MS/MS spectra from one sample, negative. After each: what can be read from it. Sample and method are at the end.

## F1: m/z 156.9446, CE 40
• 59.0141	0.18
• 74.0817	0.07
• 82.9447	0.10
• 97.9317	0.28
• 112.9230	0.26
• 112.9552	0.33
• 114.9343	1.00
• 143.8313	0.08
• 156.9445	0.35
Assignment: Probably not a sample metabolite as such: nickel adduct ion, NiC5H2NNa-. The spectrum may be mixed. Retention 22 s.

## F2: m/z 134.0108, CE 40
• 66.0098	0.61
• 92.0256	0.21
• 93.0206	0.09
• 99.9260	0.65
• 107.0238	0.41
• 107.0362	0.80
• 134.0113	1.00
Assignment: No confident formula. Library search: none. The spectrum may be mixed. Retention 23 s.

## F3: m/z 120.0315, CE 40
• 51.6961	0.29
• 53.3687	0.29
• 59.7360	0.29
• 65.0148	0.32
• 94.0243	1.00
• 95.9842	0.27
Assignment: Ion formula probably C4H2N5-. Some main peaks are unassigned, so the spectrum may be mixed. Retention 23 s.

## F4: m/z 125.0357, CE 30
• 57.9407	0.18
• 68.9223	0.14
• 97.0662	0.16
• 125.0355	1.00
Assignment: Ion formula probably C5H5N2O2-. The spectrum may be mixed. Retention 24 s.

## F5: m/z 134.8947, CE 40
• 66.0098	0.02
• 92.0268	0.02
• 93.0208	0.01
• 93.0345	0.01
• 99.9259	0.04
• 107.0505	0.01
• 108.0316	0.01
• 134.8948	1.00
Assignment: No confident formula. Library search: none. Retention 24 s.

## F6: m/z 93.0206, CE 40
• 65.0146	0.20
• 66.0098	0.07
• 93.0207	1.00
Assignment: Likely formula C3H2N4 ([M-H]-, ion C3HN4-). Retention 25 s.

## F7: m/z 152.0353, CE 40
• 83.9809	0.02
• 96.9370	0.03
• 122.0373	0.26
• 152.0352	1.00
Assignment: Ion formula C7H6NO3-; adduct and structure open. Retention 25 s.

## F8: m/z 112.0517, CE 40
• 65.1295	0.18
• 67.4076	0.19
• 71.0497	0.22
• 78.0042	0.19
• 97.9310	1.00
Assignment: Ion formula probably C4H6N3O-. Some main peaks are unassigned, so the spectrum may be mixed. Retention 25 s.

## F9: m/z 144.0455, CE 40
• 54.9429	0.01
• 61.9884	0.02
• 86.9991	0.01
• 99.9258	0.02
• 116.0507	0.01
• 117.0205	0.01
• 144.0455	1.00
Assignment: Ion formula C9H6NO-; adduct and structure open. Retention 26 s.

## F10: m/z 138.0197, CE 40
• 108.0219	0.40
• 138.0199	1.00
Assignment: [M-H]- of C6H5NO3; best candidate, uncertain: 4-Nitrophenol, O=[N+]([O-])c1ccc(O)cc1. Retention 26 s.

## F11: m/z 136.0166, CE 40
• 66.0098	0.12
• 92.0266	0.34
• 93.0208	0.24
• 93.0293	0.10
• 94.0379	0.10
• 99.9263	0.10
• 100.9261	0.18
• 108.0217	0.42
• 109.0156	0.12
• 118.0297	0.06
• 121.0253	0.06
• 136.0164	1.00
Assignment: Losses from the precursor: CO to 108.0217, CO2 to 92.0266. No confident formula. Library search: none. The spectrum may be mixed. Retention 26 s.

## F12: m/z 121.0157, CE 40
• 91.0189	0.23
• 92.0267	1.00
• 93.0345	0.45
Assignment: Ion formula probably C4HN4O-. This scan alone may not settle the call. The spectrum may be mixed. Retention 27 s.

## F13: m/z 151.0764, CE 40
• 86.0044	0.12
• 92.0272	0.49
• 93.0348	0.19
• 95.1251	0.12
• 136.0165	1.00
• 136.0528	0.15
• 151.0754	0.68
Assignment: Likely formula C9H12O2 ([M-H]-, ion C9H11O2-). The spectrum may be mixed. Retention 28 s.

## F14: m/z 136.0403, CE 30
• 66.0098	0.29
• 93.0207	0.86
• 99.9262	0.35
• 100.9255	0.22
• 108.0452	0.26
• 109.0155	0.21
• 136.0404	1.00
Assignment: Likely formula C7H7NO2 ([M-H]-, ion C7H6NO2-). The spectrum may be mixed. Retention 29 s.

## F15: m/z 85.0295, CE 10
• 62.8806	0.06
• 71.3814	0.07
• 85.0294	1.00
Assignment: Ion formula probably C4H5O2-. Possibly formed in the source. The spectrum may be mixed. Retention 29 s.

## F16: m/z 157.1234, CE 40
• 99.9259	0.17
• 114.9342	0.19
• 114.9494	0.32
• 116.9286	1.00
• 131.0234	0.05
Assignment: Ion formula C9H17O2-; adduct and structure open. Some main peaks are unassigned, so the spectrum may be mixed. Retention 30 s.

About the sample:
MS platform: Thermo Orbitrap Exploris 120
Sample metadata: run type: pooled QC; chromatography: HILIC; Atlantis Premier BEH Z-HILIC Column (2.1 × 100 mm, 1.7 μm); material: Colon
Study: Metabolic Flux Analysis of Glycolysis and the Pentose Phosphate Pathway Using U-¹³C-Glucose Stable Isotope Tracing in WT type and TIGAR-knockout HIEC-6 cells
